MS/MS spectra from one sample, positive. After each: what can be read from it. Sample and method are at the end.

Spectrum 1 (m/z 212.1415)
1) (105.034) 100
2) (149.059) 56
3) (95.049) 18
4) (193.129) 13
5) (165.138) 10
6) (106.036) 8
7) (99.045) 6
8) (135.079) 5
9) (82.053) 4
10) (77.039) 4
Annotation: Tentative formulas, best first: C8H23NO3P+ (score 0.29, explains 68%). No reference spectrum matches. RT 2.3 min.

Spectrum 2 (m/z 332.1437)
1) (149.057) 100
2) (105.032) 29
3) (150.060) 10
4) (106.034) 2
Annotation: Tentative formulas, best first: C17H22N3O2S+ (score 0.52, explains 93%). The first would be C17H21N3O2S as [M+H]+. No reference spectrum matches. RT 4.0 min.

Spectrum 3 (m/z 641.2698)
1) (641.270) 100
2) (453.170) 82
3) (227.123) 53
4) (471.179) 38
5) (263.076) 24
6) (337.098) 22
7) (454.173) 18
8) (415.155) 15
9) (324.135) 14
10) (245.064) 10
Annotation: Tentative formulas, best first: C33H41N2O11+ (score 0.19, explains 94%). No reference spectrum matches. RT 5.8 min.

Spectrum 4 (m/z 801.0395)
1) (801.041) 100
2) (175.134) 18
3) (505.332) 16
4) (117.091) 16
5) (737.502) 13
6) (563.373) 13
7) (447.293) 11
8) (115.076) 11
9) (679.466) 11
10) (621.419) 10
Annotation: No formula scored well. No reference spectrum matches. RT 10.0 min.

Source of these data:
Organism or sample type: Homo sapiens
Acquired on: maXis
Preparation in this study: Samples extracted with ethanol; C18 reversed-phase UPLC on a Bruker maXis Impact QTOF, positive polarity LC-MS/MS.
Material: oral cavity swab
Clinical group: healthy late preterm infant
Method: C18 RP-UPLC maXis Impact positive mode
Repository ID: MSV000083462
